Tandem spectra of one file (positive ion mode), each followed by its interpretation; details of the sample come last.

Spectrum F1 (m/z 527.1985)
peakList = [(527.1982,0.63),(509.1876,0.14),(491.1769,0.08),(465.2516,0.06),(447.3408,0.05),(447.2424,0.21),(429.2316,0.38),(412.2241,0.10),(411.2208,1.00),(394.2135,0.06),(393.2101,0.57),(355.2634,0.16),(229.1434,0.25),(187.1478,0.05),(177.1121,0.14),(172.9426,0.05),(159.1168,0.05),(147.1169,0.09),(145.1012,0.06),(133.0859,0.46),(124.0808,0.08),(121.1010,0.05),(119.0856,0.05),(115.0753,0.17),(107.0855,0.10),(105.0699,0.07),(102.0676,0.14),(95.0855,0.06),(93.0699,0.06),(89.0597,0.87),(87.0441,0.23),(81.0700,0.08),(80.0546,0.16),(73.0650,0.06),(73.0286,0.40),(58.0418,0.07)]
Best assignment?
Precursor loses H2O to 509.1876, SO3 to 447.2424. Low-mass fragments fit 147.1169 C11H15+, 115.0753 C6H11O2+, 107.0855 C8H11+, 105.0699 C8H9+, 89.0597 C4H9O2+, 87.0441 C4H7O2+, 81.0700 C6H9+, 73.0286 C3H5O2+. It comes off at 4.3 min.

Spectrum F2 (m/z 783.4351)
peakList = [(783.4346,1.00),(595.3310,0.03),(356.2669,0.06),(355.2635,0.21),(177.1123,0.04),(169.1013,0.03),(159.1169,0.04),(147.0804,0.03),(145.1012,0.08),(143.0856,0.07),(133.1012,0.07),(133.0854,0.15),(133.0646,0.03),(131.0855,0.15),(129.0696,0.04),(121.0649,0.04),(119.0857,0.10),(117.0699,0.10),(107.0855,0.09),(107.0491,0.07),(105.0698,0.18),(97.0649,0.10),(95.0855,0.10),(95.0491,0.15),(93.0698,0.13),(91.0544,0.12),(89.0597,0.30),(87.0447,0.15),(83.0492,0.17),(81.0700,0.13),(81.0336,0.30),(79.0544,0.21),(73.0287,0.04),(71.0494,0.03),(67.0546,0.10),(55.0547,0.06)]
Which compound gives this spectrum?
Ion C35H68NaO17+, likely [M+Na]+ of C35H68O17; structure open. This ion alone may not settle the call. (p = 0.81). It comes off at 4.3 min.

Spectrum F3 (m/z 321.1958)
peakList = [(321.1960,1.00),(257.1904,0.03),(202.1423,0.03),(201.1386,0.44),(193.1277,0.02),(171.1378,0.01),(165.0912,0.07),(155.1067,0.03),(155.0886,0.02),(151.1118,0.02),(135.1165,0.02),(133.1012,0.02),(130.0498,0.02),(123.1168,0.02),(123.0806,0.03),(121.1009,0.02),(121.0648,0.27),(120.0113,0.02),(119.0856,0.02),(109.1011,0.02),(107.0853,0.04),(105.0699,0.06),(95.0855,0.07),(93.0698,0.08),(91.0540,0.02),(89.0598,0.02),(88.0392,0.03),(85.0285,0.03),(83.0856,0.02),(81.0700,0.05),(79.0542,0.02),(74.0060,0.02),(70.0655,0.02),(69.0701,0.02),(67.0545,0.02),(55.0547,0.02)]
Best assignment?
Ion formula probably C21H25N2O+. (p = 0.65). It comes off at 4.3 min.

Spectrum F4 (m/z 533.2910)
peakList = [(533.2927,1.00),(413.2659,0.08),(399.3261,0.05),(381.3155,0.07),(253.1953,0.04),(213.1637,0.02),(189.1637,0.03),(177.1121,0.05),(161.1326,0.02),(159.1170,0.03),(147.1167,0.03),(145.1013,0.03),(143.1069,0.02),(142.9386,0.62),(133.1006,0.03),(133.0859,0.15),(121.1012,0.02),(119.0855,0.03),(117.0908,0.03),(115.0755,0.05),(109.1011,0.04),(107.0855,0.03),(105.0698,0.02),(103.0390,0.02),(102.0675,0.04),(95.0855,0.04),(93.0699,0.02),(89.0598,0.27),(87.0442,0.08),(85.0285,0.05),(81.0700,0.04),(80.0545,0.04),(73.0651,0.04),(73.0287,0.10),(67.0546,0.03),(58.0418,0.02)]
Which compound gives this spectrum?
Ion formula probably C24H46NaO11+. This ion alone may not settle the call. It comes off at 4.3 min.

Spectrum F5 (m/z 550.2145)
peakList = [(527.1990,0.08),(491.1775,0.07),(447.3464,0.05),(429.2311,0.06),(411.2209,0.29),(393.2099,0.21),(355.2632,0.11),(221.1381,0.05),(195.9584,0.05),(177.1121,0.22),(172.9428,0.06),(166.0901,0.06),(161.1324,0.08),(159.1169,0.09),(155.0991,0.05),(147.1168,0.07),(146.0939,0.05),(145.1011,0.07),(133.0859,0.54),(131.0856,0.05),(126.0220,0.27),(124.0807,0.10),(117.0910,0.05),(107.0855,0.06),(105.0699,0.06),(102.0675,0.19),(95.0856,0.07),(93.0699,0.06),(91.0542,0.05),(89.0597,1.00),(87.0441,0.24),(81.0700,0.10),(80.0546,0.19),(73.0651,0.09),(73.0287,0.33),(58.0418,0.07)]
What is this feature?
Low-mass fragments fit 161.1324 C12H17+, 159.1169 C12H15+, 145.1011 C11H13+, 89.0597 C4H9O2+, 87.0441 C4H7O2+, 81.0700 C6H9+, 73.0651 C4H9O+, 73.0287 C3H5O2+. It comes off at 4.2 min.

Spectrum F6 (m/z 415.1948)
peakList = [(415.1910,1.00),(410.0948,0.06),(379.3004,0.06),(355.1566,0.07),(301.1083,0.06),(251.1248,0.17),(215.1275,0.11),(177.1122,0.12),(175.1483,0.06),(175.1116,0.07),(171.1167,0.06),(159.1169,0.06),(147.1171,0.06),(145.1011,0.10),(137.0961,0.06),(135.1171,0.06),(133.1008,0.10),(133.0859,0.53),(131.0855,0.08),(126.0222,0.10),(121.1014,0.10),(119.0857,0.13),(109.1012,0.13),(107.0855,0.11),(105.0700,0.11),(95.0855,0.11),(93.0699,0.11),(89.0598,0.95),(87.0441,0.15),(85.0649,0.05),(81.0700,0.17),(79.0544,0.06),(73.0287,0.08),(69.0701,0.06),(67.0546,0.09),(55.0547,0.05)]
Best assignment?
Low-mass fragments fit 119.0857 C9H11+, 109.1012 C8H13+, 107.0855 C8H11+, 95.0855 C7H11+, 93.0699 C7H9+, 89.0598 C4H9O2+, 87.0441 C4H7O2+, 81.0700 C6H9+. Tentative formulas, best first: C20H31O9+, score 0.39. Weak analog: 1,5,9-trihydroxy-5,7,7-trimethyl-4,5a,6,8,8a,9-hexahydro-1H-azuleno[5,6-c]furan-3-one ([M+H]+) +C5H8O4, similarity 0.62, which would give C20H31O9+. It comes off at 4.2 min.

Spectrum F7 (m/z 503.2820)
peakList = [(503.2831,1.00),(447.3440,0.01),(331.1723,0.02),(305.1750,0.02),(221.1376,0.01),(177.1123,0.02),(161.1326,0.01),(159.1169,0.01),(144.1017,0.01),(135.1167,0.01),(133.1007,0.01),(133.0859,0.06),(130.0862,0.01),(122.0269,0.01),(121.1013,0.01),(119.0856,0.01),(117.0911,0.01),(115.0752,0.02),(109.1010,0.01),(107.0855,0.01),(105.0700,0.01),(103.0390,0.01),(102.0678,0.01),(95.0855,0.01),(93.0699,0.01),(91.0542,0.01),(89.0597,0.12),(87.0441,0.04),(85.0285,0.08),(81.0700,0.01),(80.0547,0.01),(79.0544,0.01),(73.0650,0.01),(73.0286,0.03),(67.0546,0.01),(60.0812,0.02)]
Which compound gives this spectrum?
Ion C23H44NaO10+, likely [M+Na]+ of C23H44O10; structure open. This ion alone may not settle the call. (p = 0.75). It comes off at 4.2 min.

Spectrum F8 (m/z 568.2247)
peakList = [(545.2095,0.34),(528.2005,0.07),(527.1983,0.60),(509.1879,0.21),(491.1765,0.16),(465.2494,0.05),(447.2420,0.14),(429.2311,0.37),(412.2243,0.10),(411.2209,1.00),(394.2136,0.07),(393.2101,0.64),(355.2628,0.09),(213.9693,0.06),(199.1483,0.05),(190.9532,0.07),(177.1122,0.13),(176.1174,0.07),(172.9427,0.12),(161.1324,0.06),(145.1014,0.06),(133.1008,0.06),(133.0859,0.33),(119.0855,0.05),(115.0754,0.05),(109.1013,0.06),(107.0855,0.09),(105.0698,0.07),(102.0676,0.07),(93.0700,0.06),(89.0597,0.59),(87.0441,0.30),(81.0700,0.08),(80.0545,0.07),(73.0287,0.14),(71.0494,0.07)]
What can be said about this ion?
Low-mass fragments fit 161.1324 C12H17+, 107.0855 C8H11+, 105.0698 C8H9+, 89.0597 C4H9O2+, 87.0441 C4H7O2+, 81.0700 C6H9+, 73.0287 C3H5O2+, 71.0494 C4H7O+. It comes off at 4.2 min.

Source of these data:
Species: Homo sapiens
Instrument: Q Exactive
Study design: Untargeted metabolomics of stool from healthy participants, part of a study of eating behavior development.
Method: C18 RP-UHPLC, Q Exactive, positive mode
Extract: ethanol-water (9:1)
Clinical group: healthy
Material: stool
Project: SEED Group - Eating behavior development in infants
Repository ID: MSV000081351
